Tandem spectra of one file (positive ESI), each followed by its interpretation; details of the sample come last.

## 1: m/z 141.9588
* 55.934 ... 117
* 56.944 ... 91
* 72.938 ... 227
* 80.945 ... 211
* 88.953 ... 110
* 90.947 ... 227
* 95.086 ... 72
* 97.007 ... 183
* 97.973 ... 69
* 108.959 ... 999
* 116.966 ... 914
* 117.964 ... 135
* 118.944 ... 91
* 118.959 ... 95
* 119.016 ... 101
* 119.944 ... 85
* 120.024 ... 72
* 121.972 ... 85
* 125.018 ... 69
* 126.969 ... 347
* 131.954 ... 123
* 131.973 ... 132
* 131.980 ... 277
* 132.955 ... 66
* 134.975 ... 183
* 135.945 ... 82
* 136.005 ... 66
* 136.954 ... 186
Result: Reads as inorganic or metal-containing ion. RT = 34 s

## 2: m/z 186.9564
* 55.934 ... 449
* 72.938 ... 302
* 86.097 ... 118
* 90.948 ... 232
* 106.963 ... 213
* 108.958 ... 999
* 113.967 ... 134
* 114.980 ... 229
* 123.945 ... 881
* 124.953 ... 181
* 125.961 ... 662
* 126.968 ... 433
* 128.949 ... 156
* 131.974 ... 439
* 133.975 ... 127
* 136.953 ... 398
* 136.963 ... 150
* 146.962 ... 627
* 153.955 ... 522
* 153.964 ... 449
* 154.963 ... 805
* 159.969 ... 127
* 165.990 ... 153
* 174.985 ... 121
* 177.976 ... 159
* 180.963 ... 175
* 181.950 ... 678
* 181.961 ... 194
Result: Reads as inorganic or metal-containing ion. RT = 34 s

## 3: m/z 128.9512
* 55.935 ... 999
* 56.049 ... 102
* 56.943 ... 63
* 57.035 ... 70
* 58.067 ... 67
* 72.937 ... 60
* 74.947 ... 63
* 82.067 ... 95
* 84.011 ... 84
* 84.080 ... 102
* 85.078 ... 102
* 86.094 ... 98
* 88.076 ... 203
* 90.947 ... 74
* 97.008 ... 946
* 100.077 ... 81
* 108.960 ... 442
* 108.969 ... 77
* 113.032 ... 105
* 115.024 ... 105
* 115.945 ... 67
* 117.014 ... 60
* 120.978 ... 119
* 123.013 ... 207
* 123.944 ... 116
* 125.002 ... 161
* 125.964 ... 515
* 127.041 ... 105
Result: Not annotated. RT = 34 s

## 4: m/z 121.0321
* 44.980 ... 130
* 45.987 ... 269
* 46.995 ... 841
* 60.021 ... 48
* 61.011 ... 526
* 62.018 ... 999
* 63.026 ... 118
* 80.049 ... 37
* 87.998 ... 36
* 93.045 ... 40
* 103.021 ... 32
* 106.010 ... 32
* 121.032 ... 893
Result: Tentative composition C4H9O2S+. The call may need more than this one scan. RT = 47 s.
Fragment ions: 44.980 = CHS+ (loss of C3H8O2); 46.995 = CH3S+ (loss of C3H6O2); 61.011 = C2H5S+ (loss of C2H4O2); 63.026 = C2H7S+ (loss of C2H2O2); 121.032 = precursor

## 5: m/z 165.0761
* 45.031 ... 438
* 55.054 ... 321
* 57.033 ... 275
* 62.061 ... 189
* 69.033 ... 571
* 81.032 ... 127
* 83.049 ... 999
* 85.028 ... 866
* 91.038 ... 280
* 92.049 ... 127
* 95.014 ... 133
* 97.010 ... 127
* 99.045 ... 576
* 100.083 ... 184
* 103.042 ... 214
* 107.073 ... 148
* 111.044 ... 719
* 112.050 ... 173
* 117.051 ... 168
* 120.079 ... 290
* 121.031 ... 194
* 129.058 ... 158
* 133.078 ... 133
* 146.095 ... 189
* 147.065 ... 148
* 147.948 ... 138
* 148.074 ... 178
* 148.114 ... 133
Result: Mass differences fit H2O to 147.065, 3 H2O to 111.044. Fragments with one fitting formula: 112.050 C4H6N3O+, 99.045 C5H7O2+, 92.049 C6H6N+, 91.038 C3H7O3+, 57.033 C3H5O+, 55.054 C4H7+. RT = 48 s

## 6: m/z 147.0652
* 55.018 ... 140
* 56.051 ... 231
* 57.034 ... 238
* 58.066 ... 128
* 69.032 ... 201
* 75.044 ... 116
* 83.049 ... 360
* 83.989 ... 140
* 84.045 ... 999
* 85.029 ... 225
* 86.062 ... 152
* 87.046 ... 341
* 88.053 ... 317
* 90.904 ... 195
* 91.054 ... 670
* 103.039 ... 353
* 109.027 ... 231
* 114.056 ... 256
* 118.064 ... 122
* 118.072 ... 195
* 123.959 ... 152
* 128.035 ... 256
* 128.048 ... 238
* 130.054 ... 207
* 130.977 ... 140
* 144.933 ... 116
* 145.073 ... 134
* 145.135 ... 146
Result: Ion formula C6H11O4+; adduct and structure open. Much of the strong signal is not assigned to this ion. RT = 53 s

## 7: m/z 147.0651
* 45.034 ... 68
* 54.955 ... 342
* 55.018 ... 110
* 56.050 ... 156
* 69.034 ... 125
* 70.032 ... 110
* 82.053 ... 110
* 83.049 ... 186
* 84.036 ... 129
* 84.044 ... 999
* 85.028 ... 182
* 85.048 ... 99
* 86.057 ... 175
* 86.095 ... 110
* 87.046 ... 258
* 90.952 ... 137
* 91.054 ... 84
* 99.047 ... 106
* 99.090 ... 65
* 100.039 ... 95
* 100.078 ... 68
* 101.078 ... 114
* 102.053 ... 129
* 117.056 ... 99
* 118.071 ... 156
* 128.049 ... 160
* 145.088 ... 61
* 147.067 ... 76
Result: Mass differences fit CH2O2 + H2O to 83.049. Fragments with one fitting formula: 100.039 C4H6NO2+, 85.028 C4H5O2+, 84.044 C4H6NO+, 69.034 C4H5O+, 56.050 C3H6N+, 55.018 C3H3O+, 45.034 C2H5O+. RT = 54 s

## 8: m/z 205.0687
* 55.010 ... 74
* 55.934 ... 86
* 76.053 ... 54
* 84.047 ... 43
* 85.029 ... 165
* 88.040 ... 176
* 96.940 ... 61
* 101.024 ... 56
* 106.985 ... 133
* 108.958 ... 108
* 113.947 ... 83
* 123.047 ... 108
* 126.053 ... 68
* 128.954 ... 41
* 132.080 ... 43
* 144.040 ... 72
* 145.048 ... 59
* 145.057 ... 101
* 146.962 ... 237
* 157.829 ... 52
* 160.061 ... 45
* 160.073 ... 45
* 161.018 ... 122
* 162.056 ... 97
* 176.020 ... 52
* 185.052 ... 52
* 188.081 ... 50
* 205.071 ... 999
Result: Mass differences fit C2H4O2 to 145.048. Fragments with one fitting formula: 88.040 C3H6NO2+. RT = 55 s

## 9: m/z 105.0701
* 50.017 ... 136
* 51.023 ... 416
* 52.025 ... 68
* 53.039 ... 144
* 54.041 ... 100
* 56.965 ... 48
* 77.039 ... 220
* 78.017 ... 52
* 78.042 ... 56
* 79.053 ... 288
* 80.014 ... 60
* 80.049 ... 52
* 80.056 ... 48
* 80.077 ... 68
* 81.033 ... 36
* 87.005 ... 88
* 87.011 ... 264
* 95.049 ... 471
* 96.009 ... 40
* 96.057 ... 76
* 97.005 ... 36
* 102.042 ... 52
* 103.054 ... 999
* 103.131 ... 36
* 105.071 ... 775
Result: Ion formula C8H9+; adduct and structure open. This scan alone may not settle the call. RT = 61 s

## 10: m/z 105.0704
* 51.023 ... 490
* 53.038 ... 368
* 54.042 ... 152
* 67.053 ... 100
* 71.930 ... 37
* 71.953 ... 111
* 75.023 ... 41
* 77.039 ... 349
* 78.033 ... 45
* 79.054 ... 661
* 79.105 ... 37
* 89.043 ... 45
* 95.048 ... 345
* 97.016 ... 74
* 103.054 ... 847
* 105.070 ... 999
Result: Ion formula C8H9+; adduct and structure open. RT = 63 s.
Fragment ions: 51.023 = C4H3+ (loss of C4H6); 53.038 = C4H5+ (loss of C4H4); 77.039 = C6H5+ (loss of C2H4); 79.054 = C6H7+ (loss of C2H2); 105.070 = precursor

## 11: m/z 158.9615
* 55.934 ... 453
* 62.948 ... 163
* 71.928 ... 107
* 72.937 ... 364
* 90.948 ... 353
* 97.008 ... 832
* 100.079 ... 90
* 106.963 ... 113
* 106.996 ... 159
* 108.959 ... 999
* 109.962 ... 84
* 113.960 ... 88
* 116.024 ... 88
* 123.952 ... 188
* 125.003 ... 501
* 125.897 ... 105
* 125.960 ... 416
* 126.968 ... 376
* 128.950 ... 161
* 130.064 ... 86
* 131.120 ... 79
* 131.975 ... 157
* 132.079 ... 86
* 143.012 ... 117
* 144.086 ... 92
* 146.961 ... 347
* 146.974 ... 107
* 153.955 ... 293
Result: Reads as inorganic or metal-containing ion. RT = 64 s

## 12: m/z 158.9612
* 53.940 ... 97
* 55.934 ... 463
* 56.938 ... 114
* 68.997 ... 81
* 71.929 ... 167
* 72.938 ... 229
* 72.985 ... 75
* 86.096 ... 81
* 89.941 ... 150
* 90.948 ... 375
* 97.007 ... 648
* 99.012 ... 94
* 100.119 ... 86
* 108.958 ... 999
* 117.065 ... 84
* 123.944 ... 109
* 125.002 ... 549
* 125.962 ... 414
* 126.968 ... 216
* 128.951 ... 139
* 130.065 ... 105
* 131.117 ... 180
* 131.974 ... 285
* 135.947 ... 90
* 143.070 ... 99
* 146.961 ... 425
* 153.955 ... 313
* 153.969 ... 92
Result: Reads as inorganic or metal-containing ion. RT = 66 s

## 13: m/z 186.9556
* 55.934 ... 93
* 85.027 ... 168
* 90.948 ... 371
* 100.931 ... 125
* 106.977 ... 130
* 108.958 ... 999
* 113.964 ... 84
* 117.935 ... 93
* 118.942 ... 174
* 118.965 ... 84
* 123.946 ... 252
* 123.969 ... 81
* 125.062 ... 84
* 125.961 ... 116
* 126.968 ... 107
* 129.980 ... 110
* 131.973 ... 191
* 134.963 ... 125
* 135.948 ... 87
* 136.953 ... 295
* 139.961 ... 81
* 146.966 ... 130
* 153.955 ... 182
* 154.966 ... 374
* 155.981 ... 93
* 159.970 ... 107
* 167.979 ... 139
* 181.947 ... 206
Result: Reads as inorganic or metal-containing ion. RT = 66 s

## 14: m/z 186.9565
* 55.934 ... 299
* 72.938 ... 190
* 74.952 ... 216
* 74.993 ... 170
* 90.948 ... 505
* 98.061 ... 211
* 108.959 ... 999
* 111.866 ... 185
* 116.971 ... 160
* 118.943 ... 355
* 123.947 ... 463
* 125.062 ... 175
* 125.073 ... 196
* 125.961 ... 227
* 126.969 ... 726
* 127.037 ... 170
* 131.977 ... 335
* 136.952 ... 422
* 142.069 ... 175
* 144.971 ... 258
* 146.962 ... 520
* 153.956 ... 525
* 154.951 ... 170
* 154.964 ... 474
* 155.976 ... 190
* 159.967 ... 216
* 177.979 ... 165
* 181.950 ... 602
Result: Reads as inorganic or metal-containing ion. RT = 67 s

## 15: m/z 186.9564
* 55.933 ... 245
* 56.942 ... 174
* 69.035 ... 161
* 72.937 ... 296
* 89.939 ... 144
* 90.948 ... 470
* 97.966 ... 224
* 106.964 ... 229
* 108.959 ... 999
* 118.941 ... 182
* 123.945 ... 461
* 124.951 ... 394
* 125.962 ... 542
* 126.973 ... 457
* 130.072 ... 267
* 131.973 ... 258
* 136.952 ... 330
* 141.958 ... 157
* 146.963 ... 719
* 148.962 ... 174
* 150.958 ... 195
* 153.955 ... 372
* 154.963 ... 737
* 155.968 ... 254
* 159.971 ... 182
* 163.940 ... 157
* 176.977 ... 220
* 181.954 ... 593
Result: Reads as inorganic or metal-containing ion. RT = 68 s

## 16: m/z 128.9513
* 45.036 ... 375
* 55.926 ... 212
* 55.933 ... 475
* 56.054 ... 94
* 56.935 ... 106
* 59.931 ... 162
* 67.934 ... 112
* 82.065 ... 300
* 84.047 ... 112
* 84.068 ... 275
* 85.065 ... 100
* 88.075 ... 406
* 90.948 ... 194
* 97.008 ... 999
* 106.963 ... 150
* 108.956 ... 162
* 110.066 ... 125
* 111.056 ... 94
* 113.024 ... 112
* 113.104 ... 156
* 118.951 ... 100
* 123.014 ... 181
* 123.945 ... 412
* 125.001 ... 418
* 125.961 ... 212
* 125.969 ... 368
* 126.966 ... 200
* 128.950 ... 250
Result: Not annotated. RT = 72 s

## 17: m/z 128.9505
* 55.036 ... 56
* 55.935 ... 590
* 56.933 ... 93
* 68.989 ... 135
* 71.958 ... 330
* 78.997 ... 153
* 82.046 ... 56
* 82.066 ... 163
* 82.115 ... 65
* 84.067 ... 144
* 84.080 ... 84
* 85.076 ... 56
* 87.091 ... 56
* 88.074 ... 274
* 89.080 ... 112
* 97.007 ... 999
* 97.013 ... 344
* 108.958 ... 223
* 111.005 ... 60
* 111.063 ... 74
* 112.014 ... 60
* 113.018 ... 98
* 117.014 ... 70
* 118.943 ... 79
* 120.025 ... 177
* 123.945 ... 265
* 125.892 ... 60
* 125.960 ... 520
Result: Tentative composition C2H3Cl2O2+. Much of the strong signal is not assigned to this ion. RT = 73 s

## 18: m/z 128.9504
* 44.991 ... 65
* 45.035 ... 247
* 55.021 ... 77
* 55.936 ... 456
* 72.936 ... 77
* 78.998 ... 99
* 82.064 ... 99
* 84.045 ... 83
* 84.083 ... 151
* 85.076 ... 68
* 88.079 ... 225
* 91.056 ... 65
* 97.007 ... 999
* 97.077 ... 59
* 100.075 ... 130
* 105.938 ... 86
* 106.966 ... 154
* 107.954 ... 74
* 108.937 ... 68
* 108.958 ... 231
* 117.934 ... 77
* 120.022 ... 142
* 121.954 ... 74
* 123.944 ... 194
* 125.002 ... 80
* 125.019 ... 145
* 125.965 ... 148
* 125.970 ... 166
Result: Not annotated. RT = 74 s

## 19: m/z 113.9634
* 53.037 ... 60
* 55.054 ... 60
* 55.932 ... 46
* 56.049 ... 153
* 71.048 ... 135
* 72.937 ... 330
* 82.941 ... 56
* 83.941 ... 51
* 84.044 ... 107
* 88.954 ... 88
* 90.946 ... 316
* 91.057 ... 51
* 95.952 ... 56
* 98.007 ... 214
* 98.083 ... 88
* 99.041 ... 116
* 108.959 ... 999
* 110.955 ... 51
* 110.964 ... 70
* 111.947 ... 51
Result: Reads as inorganic or metal-containing ion. RT = 74 s

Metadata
Organism or sample type: Dictyotales
Instrument: UHPLC-ESI-MS qTof
Preparation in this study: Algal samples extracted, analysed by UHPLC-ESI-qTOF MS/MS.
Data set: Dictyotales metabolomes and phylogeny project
